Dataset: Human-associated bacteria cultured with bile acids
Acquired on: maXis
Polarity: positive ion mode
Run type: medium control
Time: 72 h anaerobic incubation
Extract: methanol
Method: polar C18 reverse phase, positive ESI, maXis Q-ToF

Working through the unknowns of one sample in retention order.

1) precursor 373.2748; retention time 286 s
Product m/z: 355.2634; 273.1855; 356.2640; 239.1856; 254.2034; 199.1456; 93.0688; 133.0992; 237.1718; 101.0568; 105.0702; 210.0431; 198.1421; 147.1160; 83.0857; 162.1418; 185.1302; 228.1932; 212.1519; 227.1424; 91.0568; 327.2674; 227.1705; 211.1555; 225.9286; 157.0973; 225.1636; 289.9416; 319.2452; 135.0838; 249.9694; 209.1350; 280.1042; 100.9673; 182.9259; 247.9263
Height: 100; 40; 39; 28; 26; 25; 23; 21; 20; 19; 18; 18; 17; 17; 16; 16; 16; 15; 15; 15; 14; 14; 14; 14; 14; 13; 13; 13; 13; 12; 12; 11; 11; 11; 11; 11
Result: The ion is C24H37O3+. Much of the strong signal is not assigned to this ion.

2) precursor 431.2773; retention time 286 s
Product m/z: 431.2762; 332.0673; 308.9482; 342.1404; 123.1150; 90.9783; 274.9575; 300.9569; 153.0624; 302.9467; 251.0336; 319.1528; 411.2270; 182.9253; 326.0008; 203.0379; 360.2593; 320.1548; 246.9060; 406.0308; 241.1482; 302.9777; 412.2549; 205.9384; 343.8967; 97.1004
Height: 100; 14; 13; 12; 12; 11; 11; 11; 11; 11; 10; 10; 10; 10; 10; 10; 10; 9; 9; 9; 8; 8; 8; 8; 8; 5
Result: Best ion formula, uncertain: C24H40NaO5+. This scan alone may not settle the call.

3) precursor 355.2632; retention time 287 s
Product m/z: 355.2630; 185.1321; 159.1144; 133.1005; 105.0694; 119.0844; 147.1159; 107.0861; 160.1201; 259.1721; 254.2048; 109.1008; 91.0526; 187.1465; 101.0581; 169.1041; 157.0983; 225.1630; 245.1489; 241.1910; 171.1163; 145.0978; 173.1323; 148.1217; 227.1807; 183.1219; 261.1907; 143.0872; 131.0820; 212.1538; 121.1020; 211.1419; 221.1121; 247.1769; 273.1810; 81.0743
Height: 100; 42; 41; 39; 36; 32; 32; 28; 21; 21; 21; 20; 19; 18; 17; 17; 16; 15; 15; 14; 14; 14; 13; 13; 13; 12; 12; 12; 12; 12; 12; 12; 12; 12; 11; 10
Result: The ion is C24H35O2+.

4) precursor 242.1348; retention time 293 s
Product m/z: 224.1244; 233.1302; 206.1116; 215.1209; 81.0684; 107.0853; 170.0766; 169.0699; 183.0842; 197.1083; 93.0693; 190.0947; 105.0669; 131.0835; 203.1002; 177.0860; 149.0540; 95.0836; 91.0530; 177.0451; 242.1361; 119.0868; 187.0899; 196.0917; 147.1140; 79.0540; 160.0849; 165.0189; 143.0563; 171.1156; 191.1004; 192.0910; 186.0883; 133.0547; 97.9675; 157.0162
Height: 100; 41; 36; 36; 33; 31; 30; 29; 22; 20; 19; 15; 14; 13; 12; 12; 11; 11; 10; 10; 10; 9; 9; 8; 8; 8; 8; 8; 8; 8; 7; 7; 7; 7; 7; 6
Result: Losses from the precursor: H2O to 224.1244. No formula scored well. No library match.

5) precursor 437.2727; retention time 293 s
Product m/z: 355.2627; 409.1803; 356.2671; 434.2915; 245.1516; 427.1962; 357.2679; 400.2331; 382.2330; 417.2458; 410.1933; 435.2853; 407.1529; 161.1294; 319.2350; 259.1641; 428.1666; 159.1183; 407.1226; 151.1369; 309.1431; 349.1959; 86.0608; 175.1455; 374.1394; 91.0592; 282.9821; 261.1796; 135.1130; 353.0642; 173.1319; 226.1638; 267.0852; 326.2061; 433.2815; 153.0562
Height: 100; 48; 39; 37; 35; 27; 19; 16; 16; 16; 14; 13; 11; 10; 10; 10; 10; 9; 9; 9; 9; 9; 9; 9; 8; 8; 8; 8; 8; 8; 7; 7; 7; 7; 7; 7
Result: Best ion formula, uncertain: C25H41O4S+. This scan alone may not settle the call. Much of the strong signal is not assigned to this ion.

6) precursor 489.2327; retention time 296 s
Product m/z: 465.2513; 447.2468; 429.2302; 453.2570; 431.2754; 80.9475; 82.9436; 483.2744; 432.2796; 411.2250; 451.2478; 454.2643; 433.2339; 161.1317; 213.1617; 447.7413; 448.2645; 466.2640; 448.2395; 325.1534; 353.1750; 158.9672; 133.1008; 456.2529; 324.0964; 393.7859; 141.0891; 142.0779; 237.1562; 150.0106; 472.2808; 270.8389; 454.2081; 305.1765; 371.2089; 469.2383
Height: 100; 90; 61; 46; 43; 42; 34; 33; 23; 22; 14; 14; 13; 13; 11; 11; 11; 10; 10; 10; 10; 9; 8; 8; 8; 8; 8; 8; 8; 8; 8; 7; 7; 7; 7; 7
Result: Losses from the precursor: HCl to 453.2570. Fragments with one fitting formula: 161.1317 C12H17+, 133.1008 C10H13+. No formula scored well. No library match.

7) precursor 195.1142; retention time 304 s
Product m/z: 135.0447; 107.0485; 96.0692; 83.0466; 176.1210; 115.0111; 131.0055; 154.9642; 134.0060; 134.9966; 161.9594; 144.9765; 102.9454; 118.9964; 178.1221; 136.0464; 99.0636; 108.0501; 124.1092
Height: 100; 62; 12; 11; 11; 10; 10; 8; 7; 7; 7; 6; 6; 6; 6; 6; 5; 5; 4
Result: Best ion formula, uncertain: C10H15N2O2+. This scan alone may not settle the call.
Peak formulas, by exact mass: 135.0447: C8H7O2+; 107.0485: C7H7O+
Chance of each structure for C10H14N2O2 [M+H]+: 8% 4-[(2-aminoethylamino)methyl]benzoic acid, NCCNCc1ccc(C(=O)O)cc1; 4% 2-aminoethyl 4-(aminomethyl)benzoate, NCCOC(=O)c1ccc(CN)cc1; 88% none of these

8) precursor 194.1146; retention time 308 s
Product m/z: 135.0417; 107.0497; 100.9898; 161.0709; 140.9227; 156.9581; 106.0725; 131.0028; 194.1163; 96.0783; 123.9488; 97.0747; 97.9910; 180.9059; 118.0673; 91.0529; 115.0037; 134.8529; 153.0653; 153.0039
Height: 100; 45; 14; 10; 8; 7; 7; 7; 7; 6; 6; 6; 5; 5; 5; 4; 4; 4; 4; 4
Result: Losses from the precursor: C3H9N to 135.0417. No formula scored well. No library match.

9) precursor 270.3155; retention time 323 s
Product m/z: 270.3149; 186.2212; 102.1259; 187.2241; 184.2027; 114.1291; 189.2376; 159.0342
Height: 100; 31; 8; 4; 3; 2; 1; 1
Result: The ion is C18H40N+. This scan alone may not settle the call.
Peak formulas, by exact mass: 270.3149: precursor; 186.2212: C12H28N+

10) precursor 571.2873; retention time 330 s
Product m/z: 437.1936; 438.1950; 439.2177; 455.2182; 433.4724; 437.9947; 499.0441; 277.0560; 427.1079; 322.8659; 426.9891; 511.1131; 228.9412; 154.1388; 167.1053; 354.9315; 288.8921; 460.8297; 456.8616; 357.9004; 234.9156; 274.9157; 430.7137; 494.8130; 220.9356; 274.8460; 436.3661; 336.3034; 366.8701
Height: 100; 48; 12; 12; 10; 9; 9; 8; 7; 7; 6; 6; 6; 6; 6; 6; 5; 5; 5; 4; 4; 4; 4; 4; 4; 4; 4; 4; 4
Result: Best ion formula, uncertain: C32H43O9+. This scan alone may not settle the call.
Peak formulas, by exact mass: 437.1936: C26H29O6+; 277.0560: C10H13O9+

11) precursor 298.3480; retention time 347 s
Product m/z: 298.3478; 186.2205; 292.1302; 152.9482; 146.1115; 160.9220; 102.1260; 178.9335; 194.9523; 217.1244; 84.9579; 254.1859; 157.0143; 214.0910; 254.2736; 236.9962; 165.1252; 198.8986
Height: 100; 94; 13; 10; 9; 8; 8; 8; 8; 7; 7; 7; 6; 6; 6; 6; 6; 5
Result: The ion is C20H44N+. This scan alone may not settle the call.
Peak formulas, by exact mass: 298.3478: precursor; 186.2205: C12H28N+

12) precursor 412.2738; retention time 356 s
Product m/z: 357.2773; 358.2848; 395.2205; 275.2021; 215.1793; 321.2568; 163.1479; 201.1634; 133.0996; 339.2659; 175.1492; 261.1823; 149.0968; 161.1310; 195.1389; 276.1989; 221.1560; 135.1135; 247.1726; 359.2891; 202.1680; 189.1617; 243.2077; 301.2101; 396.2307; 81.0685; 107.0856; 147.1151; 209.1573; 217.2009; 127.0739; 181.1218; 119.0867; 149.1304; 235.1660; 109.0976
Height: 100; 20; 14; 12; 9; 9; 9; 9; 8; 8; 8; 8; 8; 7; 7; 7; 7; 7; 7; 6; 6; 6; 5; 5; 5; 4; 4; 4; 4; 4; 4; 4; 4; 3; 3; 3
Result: Fragments with one fitting formula: 163.1479 C12H19+, 149.0968 C10H13O+. No formula scored well. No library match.

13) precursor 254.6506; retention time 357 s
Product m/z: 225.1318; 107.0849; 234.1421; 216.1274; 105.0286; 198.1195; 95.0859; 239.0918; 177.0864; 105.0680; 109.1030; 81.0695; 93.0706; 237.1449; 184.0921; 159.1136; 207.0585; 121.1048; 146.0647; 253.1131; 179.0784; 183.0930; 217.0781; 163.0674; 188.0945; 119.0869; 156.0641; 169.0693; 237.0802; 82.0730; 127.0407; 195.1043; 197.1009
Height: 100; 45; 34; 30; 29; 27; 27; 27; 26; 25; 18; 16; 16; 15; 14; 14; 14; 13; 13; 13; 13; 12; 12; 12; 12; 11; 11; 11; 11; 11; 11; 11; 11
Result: No formula scored well. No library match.

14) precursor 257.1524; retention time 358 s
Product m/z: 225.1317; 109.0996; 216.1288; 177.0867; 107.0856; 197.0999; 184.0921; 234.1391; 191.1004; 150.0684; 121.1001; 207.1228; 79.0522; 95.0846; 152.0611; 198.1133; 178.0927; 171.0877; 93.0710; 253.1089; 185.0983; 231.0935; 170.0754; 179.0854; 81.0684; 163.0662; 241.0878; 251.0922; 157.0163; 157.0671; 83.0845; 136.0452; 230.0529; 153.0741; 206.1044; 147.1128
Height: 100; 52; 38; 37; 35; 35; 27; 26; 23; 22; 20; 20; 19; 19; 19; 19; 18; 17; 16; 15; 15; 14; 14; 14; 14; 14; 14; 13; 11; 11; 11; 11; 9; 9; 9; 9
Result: Fragments with one fitting formula: 107.0856 C8H11+, 95.0846 C7H11+. No formula scored well. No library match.

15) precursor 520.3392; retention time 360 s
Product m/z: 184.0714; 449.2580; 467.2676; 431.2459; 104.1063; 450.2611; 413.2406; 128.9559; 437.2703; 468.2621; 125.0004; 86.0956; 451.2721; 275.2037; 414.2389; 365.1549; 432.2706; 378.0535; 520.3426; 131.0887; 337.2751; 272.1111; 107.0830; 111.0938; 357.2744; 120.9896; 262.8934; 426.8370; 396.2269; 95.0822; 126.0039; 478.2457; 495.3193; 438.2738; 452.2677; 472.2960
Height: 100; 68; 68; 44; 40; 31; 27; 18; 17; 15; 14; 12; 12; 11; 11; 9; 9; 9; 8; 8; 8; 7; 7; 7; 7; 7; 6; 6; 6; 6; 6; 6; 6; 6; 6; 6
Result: The ion is C26H51NO7P+.

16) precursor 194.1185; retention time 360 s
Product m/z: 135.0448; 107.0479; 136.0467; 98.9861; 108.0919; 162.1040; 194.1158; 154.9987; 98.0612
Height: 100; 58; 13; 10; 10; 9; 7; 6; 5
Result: The ion is C11H16NO2+. This scan alone may not settle the call.
Peak formulas, by exact mass: 194.1158: precursor; 135.0448: C8H7O2+
Chance of each structure: 11% (4-carboxyphenyl)methyl-trimethylazanium, C[N+](C)(C)Cc1ccc(C(=O)O)cc1 as [M]+; 3% 2-phenyl-2-(trimethylazaniumyl)acetate, C[N+](C)(C)C(C(=O)[O-])c1ccccc1 as [M+H]+; 3% C[N+](C)(C)CC(=O)c1ccc(O)cc1 as [M]+ (in silico); 83% none of these
